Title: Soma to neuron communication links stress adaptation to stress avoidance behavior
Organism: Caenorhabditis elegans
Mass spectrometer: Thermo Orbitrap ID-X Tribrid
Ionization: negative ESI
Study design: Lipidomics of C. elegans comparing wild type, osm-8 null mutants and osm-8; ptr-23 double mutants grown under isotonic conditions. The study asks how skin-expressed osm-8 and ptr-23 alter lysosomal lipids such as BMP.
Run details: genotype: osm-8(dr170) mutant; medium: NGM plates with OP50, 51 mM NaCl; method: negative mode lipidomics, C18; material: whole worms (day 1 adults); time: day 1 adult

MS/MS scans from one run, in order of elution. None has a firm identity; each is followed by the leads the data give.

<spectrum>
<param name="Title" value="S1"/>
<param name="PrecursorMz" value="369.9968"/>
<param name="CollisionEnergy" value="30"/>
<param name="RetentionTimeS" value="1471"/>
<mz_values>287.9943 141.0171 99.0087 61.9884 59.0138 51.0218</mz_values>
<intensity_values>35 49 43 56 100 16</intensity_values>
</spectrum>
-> Reads as magnesium adduct ion (MgC16H9NO6Cl-). The spectrum may be mixed.

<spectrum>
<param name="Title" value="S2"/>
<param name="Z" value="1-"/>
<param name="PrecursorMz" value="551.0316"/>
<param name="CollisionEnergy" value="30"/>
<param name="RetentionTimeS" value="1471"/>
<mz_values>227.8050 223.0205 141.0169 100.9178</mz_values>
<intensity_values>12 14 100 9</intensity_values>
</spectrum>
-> Reads as salt cluster ion (C14H21O14Na6-). This scan alone may not settle the call.

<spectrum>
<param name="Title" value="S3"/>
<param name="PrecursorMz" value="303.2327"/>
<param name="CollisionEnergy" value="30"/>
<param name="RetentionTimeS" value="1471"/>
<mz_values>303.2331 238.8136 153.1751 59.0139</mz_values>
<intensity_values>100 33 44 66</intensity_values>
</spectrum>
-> Ion formula C20H31O2-; adduct and structure open. This scan alone may not settle the call. The spectrum may be mixed.

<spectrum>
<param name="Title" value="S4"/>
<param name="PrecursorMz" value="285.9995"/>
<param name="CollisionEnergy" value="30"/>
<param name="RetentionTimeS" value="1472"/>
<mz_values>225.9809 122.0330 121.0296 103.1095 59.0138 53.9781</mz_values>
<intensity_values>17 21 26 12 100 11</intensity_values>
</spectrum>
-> Formula candidates: C6H10ClN3O6P-, score 0.09.

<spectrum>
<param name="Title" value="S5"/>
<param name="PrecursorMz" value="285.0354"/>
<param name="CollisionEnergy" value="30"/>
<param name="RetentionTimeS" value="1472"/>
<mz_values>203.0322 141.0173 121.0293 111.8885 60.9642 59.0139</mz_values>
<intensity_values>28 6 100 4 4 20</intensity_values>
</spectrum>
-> Formula candidates: C10H9N2O8-, score 0.11. The spectrum may be mixed.

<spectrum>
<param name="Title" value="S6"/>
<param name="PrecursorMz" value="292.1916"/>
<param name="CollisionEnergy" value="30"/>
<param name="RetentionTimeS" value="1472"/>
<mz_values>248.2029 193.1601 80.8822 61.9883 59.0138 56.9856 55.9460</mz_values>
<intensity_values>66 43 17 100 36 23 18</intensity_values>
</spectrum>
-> Tentative composition C17H26NO3-. This ion alone may not settle the call. The spectrum may be mixed.
Peaks: 248.2029 C16H26NO- loss of CO2; 193.1601 C13H21O- loss of C4H5NO2; 59.0138 C2H3O2-

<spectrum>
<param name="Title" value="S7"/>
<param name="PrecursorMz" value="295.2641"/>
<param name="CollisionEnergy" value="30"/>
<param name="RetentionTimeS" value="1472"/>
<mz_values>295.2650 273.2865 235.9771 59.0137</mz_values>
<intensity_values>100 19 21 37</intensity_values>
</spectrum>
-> Tentative composition C19H35O2-. This scan alone may not settle the call. The spectrum may be mixed.

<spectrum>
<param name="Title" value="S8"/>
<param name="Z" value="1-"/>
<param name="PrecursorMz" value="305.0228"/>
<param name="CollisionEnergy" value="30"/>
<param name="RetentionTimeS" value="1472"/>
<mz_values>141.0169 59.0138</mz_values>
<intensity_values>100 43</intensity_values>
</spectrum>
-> Reads as salt cluster ion (C8H12O8Na3-).

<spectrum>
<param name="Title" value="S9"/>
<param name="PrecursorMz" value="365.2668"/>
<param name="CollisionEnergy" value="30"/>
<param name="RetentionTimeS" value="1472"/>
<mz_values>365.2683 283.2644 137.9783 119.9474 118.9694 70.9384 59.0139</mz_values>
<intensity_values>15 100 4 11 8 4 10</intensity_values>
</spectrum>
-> Tentative composition C20H38NaO4-. This ion alone may not settle the call.
Peaks: 365.2683 C20H38NaO4- (precursor); 283.2644 C18H35O2- loss of C2H3NaO2; 59.0139 C2H3O2-

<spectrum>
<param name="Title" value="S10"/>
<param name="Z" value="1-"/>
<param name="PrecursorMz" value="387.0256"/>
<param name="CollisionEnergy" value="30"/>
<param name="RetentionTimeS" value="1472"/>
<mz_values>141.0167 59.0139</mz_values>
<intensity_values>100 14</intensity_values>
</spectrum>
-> Reads as salt cluster ion (C10H15O10Na4-).

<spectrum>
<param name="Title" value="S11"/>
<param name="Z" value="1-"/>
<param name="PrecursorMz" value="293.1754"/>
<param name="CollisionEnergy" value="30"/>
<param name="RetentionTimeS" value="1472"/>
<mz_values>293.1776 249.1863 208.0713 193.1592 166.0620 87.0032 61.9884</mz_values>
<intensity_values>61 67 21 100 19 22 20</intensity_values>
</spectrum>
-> Precursor loses CO2 to 249.1863. Formula candidates: C17H25O4-, score 0.74. Assuming C17H25O4-: main product ions: 249.1863 C16H25O2-, 193.1592 C13H21O-.

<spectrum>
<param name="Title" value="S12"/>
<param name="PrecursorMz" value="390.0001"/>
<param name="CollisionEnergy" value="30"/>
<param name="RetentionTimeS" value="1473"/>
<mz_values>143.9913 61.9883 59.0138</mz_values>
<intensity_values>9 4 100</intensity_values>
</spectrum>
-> Reads as salt cluster ion (C8H12NO11Na4-). The spectrum may be mixed.

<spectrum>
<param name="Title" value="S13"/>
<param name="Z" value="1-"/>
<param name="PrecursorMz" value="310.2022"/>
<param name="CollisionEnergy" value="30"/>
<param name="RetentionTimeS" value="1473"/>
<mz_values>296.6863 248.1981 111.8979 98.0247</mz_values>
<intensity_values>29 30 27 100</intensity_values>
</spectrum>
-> Tentative composition C17H28NO4-.
Peaks: 98.0247 C4H4NO2-

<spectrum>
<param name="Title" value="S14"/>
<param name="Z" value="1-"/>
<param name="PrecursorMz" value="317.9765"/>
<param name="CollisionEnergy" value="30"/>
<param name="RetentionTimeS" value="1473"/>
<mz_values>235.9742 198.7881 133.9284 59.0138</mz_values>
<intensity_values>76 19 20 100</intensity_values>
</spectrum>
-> Likely inorganic or metal-containing ion.

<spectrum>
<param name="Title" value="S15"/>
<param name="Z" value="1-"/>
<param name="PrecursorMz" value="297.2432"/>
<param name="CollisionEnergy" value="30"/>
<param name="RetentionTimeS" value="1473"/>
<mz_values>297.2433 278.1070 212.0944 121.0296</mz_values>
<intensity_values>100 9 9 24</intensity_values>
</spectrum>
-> Tentative composition C18H33O3-. The spectrum may be mixed.

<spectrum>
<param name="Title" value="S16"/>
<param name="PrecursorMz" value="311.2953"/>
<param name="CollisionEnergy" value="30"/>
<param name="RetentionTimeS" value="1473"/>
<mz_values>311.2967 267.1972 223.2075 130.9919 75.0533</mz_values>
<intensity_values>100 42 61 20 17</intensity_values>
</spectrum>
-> C20H39O2-; most likely C20H40O2 as [M-H]-. No structure assigned. The spectrum may be mixed.

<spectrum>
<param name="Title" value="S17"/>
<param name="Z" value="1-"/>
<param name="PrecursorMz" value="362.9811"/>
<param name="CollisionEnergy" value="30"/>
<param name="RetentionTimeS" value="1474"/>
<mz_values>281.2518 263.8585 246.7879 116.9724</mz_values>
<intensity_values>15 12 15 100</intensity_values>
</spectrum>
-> Likely inorganic or metal-containing ion.

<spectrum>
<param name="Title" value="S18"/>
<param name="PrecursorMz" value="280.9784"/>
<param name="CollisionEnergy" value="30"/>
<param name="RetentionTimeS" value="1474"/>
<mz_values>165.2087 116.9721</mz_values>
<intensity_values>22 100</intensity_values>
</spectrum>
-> Reads as salt cluster ion (C6H9O6ClNa3-). This scan alone may not settle the call. The spectrum may be mixed.

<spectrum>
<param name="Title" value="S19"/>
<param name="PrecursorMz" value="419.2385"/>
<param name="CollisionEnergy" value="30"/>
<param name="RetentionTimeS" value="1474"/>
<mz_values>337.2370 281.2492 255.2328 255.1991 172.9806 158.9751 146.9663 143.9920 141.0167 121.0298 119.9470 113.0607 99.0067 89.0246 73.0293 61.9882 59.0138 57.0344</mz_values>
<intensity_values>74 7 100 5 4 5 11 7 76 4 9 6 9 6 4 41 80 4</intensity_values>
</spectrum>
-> No confident match or formula.

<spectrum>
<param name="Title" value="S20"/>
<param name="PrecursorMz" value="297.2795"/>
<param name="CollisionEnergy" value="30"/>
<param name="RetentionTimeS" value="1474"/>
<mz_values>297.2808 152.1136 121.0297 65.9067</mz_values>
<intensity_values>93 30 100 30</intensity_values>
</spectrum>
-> Ion formula C19H37O2-; adduct and structure open. The spectrum may be mixed.

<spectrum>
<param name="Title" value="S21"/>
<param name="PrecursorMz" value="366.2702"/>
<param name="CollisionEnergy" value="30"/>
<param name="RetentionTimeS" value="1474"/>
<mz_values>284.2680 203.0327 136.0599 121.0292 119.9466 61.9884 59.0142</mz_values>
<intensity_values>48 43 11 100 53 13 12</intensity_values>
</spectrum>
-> Unknown. The spectrum may be mixed.

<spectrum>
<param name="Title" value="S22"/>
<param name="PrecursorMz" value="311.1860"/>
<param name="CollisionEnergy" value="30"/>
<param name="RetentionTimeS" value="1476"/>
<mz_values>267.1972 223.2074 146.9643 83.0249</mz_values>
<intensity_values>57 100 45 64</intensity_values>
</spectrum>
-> Tentative composition C17H27O5-. This scan alone may not settle the call. The spectrum may be mixed.
Peaks: 267.1972 C16H27O3- loss of CO2; 223.2074 C15H27O- loss of C2O4

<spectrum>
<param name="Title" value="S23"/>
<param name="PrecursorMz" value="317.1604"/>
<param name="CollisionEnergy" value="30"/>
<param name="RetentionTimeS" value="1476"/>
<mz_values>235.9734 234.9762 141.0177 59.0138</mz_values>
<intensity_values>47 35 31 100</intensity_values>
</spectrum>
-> Tentative composition C15H25O7-. This scan alone may not settle the call. Some main peaks are unassigned, so the spectrum may be mixed.

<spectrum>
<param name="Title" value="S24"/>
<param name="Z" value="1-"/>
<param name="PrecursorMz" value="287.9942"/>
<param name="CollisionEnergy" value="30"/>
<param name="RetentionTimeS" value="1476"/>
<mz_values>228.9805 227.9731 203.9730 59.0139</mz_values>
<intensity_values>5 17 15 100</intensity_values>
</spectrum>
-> Precursor loses C2H4O2 to 227.9731. Formula candidates: C8H8N3O5P2-, score 0.60. If right, neutral C8H9N3O5P2, [M-H]-. Assuming C8H8N3O5P2-: peaks explained: 227.9731 C6H4N3O3P2-, 203.9730 C4H4N3O3P2-, 59.0139 C2H3O2-.

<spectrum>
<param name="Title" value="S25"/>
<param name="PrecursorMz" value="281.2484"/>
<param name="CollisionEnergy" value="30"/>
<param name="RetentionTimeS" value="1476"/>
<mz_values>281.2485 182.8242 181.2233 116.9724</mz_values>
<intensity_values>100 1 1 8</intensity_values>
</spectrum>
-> Tentative composition C18H33O2-. This scan alone may not settle the call.
